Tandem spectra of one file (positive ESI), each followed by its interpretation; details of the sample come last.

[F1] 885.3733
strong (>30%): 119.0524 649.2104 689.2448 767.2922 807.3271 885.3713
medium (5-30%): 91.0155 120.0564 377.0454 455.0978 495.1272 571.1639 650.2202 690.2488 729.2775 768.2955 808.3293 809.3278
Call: Tentative composition C42H61O20+. This ion alone may not settle the call. (p = 0.69). tR 394 s.
Assigned peaks: 455.0978 C23H19O10+ | 571.1639 C25H31O15+ | 649.2104 C31H37O15+ | 650.2202 C31H38O15+• | 729.2775 C30H49O20+ | 767.2922 C40H47O15+ | 807.3271 C36H55O20+ | 885.3713 precursor

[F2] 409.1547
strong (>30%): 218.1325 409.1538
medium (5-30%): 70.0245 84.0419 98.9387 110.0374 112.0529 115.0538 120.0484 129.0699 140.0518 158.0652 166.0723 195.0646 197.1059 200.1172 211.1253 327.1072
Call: Low-mass fragments fit 166.0723 C6H8N5O+, 115.0538 C9H7+. No confident formula. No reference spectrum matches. tR 254 s.

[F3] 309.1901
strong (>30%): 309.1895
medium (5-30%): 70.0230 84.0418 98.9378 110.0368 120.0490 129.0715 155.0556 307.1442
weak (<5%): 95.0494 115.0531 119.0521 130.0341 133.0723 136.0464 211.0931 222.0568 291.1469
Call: Low-mass fragments fit 95.0494 C6H7O+. No confident formula. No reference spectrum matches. tR 234 s.

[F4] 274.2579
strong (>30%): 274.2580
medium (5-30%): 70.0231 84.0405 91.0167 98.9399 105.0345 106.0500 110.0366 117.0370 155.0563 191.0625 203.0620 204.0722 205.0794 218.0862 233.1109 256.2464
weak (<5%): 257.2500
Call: Mass differences fit H2O to 256.2464. No confident formula. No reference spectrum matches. tR 256 s.

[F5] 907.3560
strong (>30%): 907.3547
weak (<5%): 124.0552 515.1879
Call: Tentative composition C42H60NaO20+. A better scan would help confirm this. (p = 0.70). tR 394 s.
Assigned peaks: 515.1879 C25H32NaO10+ | 907.3547 precursor

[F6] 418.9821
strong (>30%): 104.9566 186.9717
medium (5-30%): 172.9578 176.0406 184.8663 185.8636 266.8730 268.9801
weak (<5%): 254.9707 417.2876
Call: Likely inorganic or metal-containing ion. (p = 0.80). tR 391 s.

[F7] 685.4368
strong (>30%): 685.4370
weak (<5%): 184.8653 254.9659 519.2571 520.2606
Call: Tentative composition C42H63NaO4P+. This ion alone may not settle the call. tR 435 s.

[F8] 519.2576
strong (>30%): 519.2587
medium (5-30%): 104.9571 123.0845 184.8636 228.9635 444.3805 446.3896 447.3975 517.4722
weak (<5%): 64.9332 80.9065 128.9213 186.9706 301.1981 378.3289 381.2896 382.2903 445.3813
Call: Tentative composition C27H34F3N4O3+. A better scan would help confirm this. tR 377 s.

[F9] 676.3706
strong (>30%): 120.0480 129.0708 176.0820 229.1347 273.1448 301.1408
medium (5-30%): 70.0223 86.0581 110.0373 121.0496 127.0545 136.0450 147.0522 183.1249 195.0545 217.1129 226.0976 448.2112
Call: Low-mass fragments fit 127.0545 C10H7+. No confident formula. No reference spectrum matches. tR 225 s.

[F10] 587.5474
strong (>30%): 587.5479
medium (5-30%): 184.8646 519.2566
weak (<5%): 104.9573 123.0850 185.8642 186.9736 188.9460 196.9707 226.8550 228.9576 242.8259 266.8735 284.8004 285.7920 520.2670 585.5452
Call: Likely inorganic or metal-containing ion. A better scan would help confirm this. (p = 0.78). tR 416 s.

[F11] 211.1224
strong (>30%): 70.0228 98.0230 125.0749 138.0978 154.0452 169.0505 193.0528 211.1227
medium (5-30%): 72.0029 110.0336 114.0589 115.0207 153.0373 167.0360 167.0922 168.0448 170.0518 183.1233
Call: No confident formula. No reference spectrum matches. tR 243 s.

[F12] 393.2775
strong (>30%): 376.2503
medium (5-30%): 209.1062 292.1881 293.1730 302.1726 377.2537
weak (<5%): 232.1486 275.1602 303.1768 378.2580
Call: Mass differences fit NH3 to 376.2503. Ranked ion formulas (unconfirmed): C19H41N2O4S+ (score 0.41, explains 47%). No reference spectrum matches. tR 264 s.

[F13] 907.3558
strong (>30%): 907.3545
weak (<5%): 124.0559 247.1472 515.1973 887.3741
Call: Tentative composition C42H60NaO20+. A better scan would help confirm this. (p = 0.70). tR 393 s.
Assigned peaks: 247.1472 C19H19+ | 515.1973 C20H35O15+ | 907.3545 precursor

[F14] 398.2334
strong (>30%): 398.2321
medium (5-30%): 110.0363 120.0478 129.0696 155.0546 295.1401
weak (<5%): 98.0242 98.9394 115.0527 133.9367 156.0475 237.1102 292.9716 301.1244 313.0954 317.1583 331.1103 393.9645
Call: Tentative composition C24H32NO4+. A better scan would help confirm this. tR 269 s.

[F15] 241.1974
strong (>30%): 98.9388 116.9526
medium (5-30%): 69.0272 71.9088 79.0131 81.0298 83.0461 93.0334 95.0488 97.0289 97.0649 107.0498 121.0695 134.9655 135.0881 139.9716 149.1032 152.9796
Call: No confident formula. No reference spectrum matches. tR 275 s.

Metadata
Species: Paenibacillus
Acquired on: impact HD
Medium: Nutrient Broth
Time: 96 h
Material: bacterial culture extract
Study: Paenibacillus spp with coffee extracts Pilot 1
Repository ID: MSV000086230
